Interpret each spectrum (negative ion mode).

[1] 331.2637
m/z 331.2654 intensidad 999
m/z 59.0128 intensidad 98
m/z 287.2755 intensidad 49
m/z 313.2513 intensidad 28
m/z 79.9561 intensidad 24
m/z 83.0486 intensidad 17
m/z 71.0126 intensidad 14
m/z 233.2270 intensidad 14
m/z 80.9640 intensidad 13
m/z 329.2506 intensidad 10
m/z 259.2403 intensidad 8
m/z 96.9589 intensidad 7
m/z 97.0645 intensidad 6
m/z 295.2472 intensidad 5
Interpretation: Losses from the precursor: H2O to 313.2513. By mass alone: 71.0126 C3H3O2-, 59.0128 C2H3O2-. No formula scored well. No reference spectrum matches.

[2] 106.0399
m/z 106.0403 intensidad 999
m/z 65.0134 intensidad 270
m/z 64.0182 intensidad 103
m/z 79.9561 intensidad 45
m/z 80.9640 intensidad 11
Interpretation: Formula candidates: C5H4N3- 0.60. The first would be C5H5N3 as [M-H]-. Assuming C5H4N3-: main product ions: 65.0134 C3HN2-, 64.0182 C4H2N-. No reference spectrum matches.

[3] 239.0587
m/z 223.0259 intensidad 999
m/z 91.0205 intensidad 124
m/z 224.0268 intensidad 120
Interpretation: Formula candidates: C8H15O6S- 0.81; C9H11N4O2S- 0.11. The first would be C8H16O6S as [M-H]-. Assuming C8H15O6S-: fragment formulas: 223.0259 C7H11O6S-, 91.0205 C3H7OS-. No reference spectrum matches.

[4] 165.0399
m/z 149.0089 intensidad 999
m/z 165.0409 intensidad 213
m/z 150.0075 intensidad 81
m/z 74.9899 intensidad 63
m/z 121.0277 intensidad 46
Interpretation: Formula candidates: C6H13OS2- 0.56; C6H5N4O2- 0.14. The first would be C6H14OS2 as [M-H]-. Assuming C6H13OS2-: fragments: 149.0089 C5H9OS2-, 74.9899 C2H3OS-. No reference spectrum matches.

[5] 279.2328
m/z 279.2318 intensidad 999 "C18H31O2- (precursor)"
m/z 57.0336 intensidad 122 "C3H5O-"
m/z 96.9589 intensidad 68
m/z 223.2048 intensidad 62 "C15H27O-"
m/z 277.2542 intensidad 48
m/z 59.0127 intensidad 34 "C2H3O2-"
m/z 261.2232 intensidad 22
m/z 211.2063 intensidad 20
m/z 83.0495 intensidad 16 "C5H7O-"
m/z 97.0646 intensidad 15 "C6H9O-"
Interpretation: Tentative composition C18H31O2-. Confidence 0.65.

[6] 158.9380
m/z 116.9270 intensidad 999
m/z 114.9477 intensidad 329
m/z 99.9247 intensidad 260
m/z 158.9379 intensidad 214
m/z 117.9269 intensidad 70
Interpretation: Reads as inorganic or metal-containing ion. Confidence 0.80.

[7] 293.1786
m/z 96.9588 intensidad 999 "HO4S-"
m/z 293.1774 intensidad 941 "C14H29O4S- (precursor)"
Interpretation: Tentatively Myristyl sulfate, CCCCCCCCCCCCCCOS(=O)(=O)O or a related isomer (C14H30O4S, [M-H]-). Confidence 0.51.
Structure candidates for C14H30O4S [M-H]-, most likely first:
Myristyl sulfate, CCCCCCCCCCCCCCOS(=O)(=O)O (0.51)
sodium-tetradecyl-sulfate, CCCCC(CC)CCC(CC(C)C)OS(=O)(=O)O (0.20)
other (0.29)

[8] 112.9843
m/z 68.9945 intensidad 999 "CF3-"
m/z 112.9848 intensidad 56 "C2F3O2- (precursor)"
Interpretation: [M-H]- of C2HF3O2, probably Trifluoroacetic acid, O=C(O)C(F)(F)F. Likely class: Carboxylic acids and derivatives. Confidence 0.82.
Structure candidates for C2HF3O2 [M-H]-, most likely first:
Trifluoroacetic acid, O=C(O)C(F)(F)F (0.82)
other (0.18)

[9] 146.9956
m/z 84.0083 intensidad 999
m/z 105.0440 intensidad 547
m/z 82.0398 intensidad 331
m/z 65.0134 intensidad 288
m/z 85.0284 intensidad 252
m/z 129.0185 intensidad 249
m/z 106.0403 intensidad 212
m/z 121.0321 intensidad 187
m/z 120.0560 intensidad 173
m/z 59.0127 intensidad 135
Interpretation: By mass alone: 84.0083 C3H2NO2-, 59.0127 C2H3O2-. No formula scored well. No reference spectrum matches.

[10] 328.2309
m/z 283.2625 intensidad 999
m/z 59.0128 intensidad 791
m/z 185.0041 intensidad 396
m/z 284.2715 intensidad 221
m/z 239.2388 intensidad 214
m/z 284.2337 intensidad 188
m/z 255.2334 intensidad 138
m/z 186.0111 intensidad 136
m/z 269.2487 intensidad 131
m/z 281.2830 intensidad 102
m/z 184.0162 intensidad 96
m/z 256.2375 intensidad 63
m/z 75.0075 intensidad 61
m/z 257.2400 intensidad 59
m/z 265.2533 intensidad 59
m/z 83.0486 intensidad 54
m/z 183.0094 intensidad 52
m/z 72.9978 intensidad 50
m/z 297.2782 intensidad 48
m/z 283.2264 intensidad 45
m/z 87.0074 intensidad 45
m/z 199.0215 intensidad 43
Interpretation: By mass alone: 75.0075 C2H3O3-, 59.0128 C2H3O2-. No formula scored well. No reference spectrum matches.

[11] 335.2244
m/z 96.9588 intensidad 999 "HO4S-"
m/z 335.2228 intensidad 911 "C17H35O4S- (precursor)"
m/z 80.9640 intensidad 298 "HO3S-"
m/z 95.9329 intensidad 210
m/z 79.9560 intensidad 86
m/z 291.2663 intensidad 44
Interpretation: C17H35O4S-; most likely C17H36O4S as [M-H]-. No structure assigned. Confidence 0.78.
Structure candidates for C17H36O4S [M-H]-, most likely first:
1-hydroxyheptadecane-1-sulfonic acid, CCCCCCCCCCCCCCCCC(O)S(=O)(=O)O (0.12)
heptadecyl sulfate, CCCCCCCCCCCCCCCCCOS(=O)(=O)O (0.12)
3,9-diethyltridecan-6-yl hydrogen sulfate, CCCCC(CC)CCC(CCC(CC)CC)OS(=O)(=O)O (0.07)
2-heptyldecyl hydrogen sulfate, CCCCCCCCC(CCCCCCC)COS(=O)(=O)O (0.03)
other (0.66)

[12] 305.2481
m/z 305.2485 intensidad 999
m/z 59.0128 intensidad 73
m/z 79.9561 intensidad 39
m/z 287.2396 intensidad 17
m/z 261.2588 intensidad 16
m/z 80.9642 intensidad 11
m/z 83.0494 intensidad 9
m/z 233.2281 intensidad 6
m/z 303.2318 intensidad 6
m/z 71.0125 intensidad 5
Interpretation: By mass alone: 71.0125 C3H3O2-, 59.0128 C2H3O2-. No formula scored well. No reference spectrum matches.

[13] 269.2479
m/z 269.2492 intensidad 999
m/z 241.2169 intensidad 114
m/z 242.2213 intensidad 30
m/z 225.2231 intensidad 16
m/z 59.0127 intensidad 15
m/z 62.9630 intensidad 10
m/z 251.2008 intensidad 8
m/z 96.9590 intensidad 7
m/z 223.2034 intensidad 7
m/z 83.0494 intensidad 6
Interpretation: Losses from the precursor: C2H4 to 241.2169. By mass alone: 59.0127 C2H3O2-. No formula scored well. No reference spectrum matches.

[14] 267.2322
m/z 267.2307 intensidad 999 "C17H31O2- (precursor)"
m/z 241.2163 intensidad 129 "C15H29O2-"
m/z 98.9552 intensidad 51
m/z 96.9590 intensidad 22
m/z 98.9624 intensidad 9
m/z 59.0127 intensidad 9 "C2H3O2-"
m/z 223.2048 intensidad 9 "C15H27O-"
m/z 57.0337 intensidad 8 "C3H5O-"
Interpretation: Tentative composition C17H31O2-. Confidence 0.69.

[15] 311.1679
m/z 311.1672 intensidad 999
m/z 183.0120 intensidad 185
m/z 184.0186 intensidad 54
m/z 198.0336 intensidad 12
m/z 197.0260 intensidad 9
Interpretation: C17H27O3S-; most likely C17H28O3S as [M-H]-. No structure assigned.

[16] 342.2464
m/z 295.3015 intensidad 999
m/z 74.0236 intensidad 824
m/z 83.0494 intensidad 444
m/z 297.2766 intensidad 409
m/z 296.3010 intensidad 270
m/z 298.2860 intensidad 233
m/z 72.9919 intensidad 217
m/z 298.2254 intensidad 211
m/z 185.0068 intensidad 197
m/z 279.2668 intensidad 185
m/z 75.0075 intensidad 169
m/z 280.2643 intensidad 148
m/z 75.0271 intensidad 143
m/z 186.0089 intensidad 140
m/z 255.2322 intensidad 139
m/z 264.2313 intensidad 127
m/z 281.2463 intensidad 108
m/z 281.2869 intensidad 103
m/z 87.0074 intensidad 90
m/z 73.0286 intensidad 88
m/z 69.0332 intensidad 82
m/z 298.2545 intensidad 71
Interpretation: By mass alone: 87.0074 C3H3O3-, 75.0075 C2H3O3-, 74.0236 C2H4NO2-, 73.0286 C3H5O2-, 72.9919 C2HO3-. No formula scored well. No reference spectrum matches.

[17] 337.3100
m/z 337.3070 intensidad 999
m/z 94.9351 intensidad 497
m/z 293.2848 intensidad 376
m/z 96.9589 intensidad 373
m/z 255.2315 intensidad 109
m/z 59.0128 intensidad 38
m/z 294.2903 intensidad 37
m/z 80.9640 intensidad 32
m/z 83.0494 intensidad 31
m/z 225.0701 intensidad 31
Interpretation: C22H41O2-; most likely C22H42O2 as [M-H]-. No structure assigned.

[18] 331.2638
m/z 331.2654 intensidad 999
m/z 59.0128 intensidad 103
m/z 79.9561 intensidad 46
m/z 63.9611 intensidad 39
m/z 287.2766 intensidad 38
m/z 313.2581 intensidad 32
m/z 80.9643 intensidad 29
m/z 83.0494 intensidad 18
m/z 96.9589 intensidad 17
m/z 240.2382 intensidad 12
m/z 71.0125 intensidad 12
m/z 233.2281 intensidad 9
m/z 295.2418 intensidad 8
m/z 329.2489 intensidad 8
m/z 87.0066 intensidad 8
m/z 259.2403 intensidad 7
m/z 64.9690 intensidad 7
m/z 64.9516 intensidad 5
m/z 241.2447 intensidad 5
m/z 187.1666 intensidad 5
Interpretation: By mass alone: 71.0125 C3H3O2-, 59.0128 C2H3O2-. No formula scored well. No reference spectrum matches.

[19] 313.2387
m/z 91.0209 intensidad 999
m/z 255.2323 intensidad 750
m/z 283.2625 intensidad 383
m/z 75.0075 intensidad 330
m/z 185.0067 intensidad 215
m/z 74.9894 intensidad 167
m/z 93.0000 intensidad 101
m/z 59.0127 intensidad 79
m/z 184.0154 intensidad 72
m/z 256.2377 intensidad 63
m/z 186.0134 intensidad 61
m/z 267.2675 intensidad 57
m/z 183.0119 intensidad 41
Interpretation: Tentative composition C18H33O4-.

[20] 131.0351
m/z 131.0354 intensidad 999 "C6H3N4- (precursor)"
m/z 87.0440 intensidad 452
m/z 89.0131 intensidad 390
m/z 65.0134 intensidad 375 "C3HN2-"
m/z 85.0646 intensidad 135
m/z 91.0284 intensidad 122 "C5H3N2-"
m/z 91.8847 intensidad 98
m/z 67.0287 intensidad 93
m/z 72.0898 intensidad 92
Interpretation: Ion formula C6H3N4-; adduct and structure open. Likely class: Organonitrogen compounds. This scan alone may not settle the call. Confidence 0.92.

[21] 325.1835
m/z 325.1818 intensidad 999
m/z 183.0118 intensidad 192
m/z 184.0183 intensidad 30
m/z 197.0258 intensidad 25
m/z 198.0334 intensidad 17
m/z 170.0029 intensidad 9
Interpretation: Ion formula C18H29O3S-; adduct and structure open.

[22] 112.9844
m/z 68.9944 intensidad 999 "CF3-"
m/z 112.9847 intensidad 56 "C2F3O2- (precursor)"
Interpretation: [M-H]- of C2HF3O2, probably Trifluoroacetic acid, O=C(O)C(F)(F)F. Likely class: Carboxylic acids and derivatives. This scan alone may not settle the call. Confidence 0.76.
Structure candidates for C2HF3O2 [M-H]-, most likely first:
Trifluoroacetic acid, O=C(O)C(F)(F)F (0.76)
other (0.24)

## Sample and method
Source given for the study: Rattus norvegicus
MS platform: Thermo Q Exactive HF-X Orbitrap
Method: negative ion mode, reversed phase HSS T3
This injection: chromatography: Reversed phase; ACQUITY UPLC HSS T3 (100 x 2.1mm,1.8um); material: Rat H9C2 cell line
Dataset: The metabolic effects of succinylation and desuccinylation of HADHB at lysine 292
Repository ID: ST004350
